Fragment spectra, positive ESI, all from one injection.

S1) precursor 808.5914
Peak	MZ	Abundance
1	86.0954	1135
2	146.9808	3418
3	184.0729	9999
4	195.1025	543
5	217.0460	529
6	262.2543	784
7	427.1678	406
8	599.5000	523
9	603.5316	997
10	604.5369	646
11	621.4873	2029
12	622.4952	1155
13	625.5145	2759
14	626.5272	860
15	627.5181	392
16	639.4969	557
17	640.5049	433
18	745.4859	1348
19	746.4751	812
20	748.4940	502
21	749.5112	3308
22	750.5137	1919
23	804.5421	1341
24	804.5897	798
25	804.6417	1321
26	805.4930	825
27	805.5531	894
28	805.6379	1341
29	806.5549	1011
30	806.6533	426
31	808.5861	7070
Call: Likely the lipid PC 38:5 (C46H82NO8P, [M+H]+). Confidence 0.78. It comes off at 11.1 min.
Peak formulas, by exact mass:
195.1025 = C11H15O3+
262.2543 = C18H32N+
427.1678 = C24H28O5P+
621.4873 = C34H70O7P+
622.4952 = C37H69NO4P+
626.5272 = C37H73NO4P+
749.5112 = C43H74O8P+ loss of C3H9N
808.5861 = precursor

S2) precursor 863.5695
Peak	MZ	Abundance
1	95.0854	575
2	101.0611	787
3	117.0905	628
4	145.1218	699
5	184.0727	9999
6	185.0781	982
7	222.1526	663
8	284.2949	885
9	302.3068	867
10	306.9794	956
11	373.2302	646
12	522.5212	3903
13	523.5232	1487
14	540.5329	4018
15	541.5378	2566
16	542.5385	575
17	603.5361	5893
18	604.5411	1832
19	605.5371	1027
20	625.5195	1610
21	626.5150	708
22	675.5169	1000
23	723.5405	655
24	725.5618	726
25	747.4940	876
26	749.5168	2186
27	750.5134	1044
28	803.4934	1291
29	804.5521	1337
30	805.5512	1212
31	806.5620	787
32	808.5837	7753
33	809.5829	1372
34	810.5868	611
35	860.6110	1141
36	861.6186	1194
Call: By mass alone: 95.0854 C7H11+. No confident formula. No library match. It comes off at 9.7 min.

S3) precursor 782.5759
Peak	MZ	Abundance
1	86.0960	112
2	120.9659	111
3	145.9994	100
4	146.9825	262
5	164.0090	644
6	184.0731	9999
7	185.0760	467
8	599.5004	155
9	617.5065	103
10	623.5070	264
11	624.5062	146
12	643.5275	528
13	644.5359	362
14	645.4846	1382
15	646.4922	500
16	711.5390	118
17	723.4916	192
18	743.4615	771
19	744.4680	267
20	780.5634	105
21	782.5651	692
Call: Tentative composition C42H82NNaO8P+. This scan alone may not settle the call. Confidence 0.75. It comes off at 12.1 min.
Peak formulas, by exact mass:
164.0090 = C2H8NNaO4P+
643.5275 = C39H72NaO5+

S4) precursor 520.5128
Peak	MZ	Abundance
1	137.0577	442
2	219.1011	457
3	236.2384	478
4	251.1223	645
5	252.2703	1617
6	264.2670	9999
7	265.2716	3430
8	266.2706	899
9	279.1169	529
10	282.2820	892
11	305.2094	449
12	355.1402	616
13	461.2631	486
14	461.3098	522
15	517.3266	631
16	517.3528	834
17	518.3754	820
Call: The ion is C34H66NO2+. This ion alone may not settle the call. It comes off at 10.8 min.

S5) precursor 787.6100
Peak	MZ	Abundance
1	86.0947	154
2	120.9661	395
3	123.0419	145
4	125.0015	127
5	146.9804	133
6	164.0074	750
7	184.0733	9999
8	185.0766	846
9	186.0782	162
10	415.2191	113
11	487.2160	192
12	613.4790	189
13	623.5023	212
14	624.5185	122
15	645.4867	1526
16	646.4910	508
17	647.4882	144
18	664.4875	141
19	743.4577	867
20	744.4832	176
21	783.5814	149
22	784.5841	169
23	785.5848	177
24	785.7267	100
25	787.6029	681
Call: Tentative composition C44H85NO8P+. Class: Glycerophospholipids. What was isolated is the M+1 isotope of that ion. Confidence 0.88. It comes off at 10.9 min.

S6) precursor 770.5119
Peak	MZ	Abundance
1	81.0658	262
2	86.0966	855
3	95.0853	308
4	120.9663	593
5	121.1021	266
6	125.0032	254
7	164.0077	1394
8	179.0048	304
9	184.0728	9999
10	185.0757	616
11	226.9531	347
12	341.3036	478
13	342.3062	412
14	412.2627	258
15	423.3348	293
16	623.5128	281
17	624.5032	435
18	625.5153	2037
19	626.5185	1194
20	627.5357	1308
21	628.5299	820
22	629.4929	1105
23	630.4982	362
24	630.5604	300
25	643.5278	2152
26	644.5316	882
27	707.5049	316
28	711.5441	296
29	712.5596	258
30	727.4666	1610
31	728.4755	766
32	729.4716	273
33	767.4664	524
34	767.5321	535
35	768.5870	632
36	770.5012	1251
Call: Tentative composition C43H74NNaO7P+. This ion alone may not settle the call. Confidence 0.70. It comes off at 12.1 min.
Peak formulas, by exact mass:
86.0966 = C5H12N+
164.0077 = C2H8NNaO4P+
625.5153 = C39H70NaO4+
727.4666 = C41H69NaO7P+ loss of C2H5N

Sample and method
Organism: Homo sapiens
MS platform: maXis
Sample: material: blood serum; clinical group: inflammatory bowel disease
Title: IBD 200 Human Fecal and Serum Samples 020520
